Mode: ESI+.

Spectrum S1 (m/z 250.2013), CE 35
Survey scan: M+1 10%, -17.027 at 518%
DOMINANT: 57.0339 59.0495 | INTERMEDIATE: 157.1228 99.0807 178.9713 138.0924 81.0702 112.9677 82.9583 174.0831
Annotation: Best ion formula, uncertain: C12H28NO4+. Confidence 0.67. It comes off at 4 s.
Candidates for C12H24O4 [M+NH4]+, with the chance of each: C=CCOCC(C)OCC(C)OCC(C)O 31%; 2-[2-(2-prop-2-enoxypropoxy)propoxy]propan-1-ol, C=CCOC(C)COC(C)COC(C)CO 5%; not listed 64%
Peak assignments: 57.0339 C3H5O+; 59.0495 C3H7O+; 81.0702 C6H9+; 99.0807 C6H11O+; 157.1228 C9H17O2+ (C3H11NO2 lost)

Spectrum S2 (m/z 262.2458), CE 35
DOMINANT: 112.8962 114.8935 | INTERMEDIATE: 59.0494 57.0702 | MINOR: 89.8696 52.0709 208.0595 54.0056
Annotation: Ion formula C15H33O3+; adduct and structure open. The selected precursor is its M+1 isotope peak. The spectrum may be mixed. It comes off at 4 s.

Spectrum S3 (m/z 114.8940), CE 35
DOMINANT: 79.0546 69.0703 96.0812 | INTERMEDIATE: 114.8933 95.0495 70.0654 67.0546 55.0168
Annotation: No confident formula. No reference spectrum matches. It comes off at 4 s.

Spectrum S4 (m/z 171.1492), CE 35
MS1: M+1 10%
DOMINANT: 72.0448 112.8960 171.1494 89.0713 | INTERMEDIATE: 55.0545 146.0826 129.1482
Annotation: [M+H]+ of C9H18N2O; best candidate, uncertain: 3-Cyclohexyl-1,1-dimethylurea, CN(C)C(=O)NC1CCCCC1. Confidence 0.58. It comes off at 4 s.
Candidates for C9H18N2O [M+H]+, with the chance of each: 3-Cyclohexyl-1,1-dimethylurea, CN(C)C(=O)NC1CCCCC1 58%; N,N,4,4,6-pentamethyl-5,6-dihydro-1,3-oxazin-2-amine, CC1CC(C)(C)N=C(N(C)C)O1 5%; not listed 37%
Peak assignments: 55.0545 C4H7+; 72.0448 C3H6NO+ (C6H13N lost); 89.0713 C3H9N2O+ (C6H10 lost); 171.1494 C9H19N2O+ (precursor)

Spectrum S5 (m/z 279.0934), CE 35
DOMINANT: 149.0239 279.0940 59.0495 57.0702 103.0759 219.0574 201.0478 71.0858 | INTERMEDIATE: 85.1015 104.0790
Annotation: Best ion formula, uncertain: C18H16OP+. The spectrum may be mixed. It comes off at 5 s.

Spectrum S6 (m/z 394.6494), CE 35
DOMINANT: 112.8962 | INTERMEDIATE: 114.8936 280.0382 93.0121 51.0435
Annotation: Likely inorganic or metal-containing ion. Confidence 0.65. It comes off at 5 s.

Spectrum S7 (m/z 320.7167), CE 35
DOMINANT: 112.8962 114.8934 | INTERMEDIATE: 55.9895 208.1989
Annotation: Likely inorganic or metal-containing ion. A better scan would help confirm this. Confidence 0.78. It comes off at 5 s.

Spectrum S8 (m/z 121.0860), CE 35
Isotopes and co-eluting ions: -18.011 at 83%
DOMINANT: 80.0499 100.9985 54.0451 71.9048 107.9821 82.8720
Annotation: Best ion formula, uncertain: C5H13O3+. Some main peaks are unassigned, so the spectrum may be mixed. It comes off at 5 s.

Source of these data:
Organism or sample type: Vibrio cholerae
Acquired on: Thermo Fusion Orbitrap
Method: hilic pos
Material: bacterial cells
Strain: N16961 background
Run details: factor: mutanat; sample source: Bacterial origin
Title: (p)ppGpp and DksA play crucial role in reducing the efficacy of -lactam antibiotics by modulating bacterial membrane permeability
